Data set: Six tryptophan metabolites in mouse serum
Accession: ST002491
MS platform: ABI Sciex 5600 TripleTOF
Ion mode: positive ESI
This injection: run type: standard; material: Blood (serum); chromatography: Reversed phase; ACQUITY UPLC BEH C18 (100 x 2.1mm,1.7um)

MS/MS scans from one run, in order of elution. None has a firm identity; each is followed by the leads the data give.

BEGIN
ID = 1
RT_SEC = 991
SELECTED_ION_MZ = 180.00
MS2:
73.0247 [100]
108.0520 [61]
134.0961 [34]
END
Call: Likely inorganic or metal-containing ion. A better scan would help confirm this.

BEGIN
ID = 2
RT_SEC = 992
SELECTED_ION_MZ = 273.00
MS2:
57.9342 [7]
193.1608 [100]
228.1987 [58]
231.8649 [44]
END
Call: Likely inorganic or metal-containing ion. A better scan would help confirm this.

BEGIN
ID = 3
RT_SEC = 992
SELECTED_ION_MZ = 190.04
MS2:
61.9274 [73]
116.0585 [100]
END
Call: Likely inorganic or metal-containing ion. A better scan would help confirm this.

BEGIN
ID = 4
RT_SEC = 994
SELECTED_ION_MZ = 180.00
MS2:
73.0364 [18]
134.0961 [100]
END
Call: Likely inorganic or metal-containing ion. A better scan would help confirm this.

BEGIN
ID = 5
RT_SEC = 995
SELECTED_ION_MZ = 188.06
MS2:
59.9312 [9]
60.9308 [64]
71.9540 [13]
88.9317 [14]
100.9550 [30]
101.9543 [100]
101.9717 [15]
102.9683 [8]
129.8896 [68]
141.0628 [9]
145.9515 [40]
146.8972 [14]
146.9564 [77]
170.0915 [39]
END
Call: Likely inorganic or metal-containing ion. A better scan would help confirm this.

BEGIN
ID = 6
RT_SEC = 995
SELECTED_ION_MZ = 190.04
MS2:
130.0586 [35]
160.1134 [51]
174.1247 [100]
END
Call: Likely inorganic or metal-containing ion. A better scan would help confirm this.

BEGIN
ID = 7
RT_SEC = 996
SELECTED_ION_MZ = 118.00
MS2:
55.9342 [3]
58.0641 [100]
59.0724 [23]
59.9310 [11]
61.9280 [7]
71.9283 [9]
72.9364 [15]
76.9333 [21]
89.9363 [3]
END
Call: Likely inorganic or metal-containing ion. A better scan would help confirm this.

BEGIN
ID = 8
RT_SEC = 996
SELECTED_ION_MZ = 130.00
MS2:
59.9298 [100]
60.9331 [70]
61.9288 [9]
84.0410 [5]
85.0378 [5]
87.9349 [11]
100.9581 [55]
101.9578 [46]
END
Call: Likely inorganic or metal-containing ion.

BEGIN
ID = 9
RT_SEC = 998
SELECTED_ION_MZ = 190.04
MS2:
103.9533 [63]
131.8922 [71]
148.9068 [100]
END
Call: Likely inorganic or metal-containing ion. A better scan would help confirm this.

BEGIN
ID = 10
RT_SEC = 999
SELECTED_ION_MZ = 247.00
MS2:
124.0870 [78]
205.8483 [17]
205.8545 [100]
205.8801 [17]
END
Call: Likely inorganic or metal-containing ion. A better scan would help confirm this.

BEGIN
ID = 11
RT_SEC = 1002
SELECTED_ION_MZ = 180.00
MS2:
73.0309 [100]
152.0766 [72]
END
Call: Likely inorganic or metal-containing ion. A better scan would help confirm this.

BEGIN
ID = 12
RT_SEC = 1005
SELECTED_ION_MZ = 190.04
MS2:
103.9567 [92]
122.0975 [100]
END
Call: Likely inorganic or metal-containing ion. A better scan would help confirm this.

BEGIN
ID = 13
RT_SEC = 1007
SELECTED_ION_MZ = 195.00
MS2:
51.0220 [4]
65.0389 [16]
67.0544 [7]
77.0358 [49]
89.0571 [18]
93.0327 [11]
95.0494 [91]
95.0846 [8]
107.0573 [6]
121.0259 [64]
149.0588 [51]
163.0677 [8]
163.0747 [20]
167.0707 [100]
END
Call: Unassigned.

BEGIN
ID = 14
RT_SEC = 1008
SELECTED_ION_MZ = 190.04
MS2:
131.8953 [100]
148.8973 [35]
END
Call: Likely inorganic or metal-containing ion. A better scan would help confirm this.

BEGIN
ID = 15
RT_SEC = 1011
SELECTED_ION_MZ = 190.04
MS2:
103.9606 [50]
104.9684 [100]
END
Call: Likely inorganic or metal-containing ion. A better scan would help confirm this.
